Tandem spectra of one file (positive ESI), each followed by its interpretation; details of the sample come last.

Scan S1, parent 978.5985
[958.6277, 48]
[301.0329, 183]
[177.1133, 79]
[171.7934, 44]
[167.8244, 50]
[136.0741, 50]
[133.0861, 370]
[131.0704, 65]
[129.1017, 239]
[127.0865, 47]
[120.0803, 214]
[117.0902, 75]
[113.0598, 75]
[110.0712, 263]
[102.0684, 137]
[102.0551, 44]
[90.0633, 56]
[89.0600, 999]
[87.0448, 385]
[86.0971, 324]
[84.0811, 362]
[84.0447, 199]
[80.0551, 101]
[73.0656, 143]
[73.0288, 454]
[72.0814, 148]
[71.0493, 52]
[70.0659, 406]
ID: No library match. No formula scored well. Small ions: 133.0861 C6H13O3+, 131.0704 C6H11O3+, 113.0598 C6H9O2+, 110.0712 C5H8N3+, 89.0600 C4H9O2+, 87.0448 C4H7O2+, 86.0971 C5H12N+, 84.0811 C5H10N+, 84.0447 C4H6NO+, 73.0656 C4H9O+, 73.0288 C3H5O2+, 72.0814 C4H10N+, 71.0493 C4H7O+, 70.0659 C4H8N+. Possible markers: 133.0861 (polyethylene glycol unit), 110.0712 (histidine immonium), 89.0600 (polyethylene glycol unit).

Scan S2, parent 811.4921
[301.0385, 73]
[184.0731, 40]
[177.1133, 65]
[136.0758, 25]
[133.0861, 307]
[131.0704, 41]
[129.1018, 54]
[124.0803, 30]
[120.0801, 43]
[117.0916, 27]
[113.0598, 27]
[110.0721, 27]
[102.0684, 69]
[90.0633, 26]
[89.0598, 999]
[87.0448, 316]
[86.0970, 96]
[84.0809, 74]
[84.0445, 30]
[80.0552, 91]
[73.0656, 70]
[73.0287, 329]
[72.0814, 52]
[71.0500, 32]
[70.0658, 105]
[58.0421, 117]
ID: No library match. No formula scored well. Small ions: 133.0861 C6H13O3+, 89.0598 C4H9O2+, 87.0448 C4H7O2+, 86.0970 C5H12N+, 84.0809 C5H10N+, 73.0656 C4H9O+, 73.0287 C3H5O2+, 72.0814 C4H10N+, 70.0658 C4H8N+. Possible markers: 133.0861 (polyethylene glycol unit), 89.0598 (polyethylene glycol unit).

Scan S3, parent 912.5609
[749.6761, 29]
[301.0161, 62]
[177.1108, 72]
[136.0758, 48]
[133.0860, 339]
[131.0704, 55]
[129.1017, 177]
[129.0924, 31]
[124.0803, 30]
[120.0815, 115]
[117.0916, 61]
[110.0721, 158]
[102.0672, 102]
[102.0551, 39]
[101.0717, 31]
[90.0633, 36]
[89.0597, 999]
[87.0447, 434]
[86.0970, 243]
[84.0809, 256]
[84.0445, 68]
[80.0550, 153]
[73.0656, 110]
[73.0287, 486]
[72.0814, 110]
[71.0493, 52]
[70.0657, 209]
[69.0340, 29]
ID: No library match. No formula scored well. Small ions: 133.0860 C6H13O3+, 131.0704 C6H11O3+, 117.0916 C6H13O2+, 89.0597 C4H9O2+, 87.0447 C4H7O2+, 86.0970 C5H12N+, 84.0809 C5H10N+, 84.0445 C4H6NO+, 73.0656 C4H9O+, 73.0287 C3H5O2+, 72.0814 C4H10N+, 71.0493 C4H7O+, 70.0657 C4H8N+. Possible markers: 133.0860 (polyethylene glycol unit), 89.0597 (polyethylene glycol unit), 86.0970 (leucine or isoleucine immonium).

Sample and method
Source given for the study: Rattus norvegicus
Instrument: Thermo Q Exactive HF-X Orbitrap
Method: positive ion mode, reversed phase HSS T3
Run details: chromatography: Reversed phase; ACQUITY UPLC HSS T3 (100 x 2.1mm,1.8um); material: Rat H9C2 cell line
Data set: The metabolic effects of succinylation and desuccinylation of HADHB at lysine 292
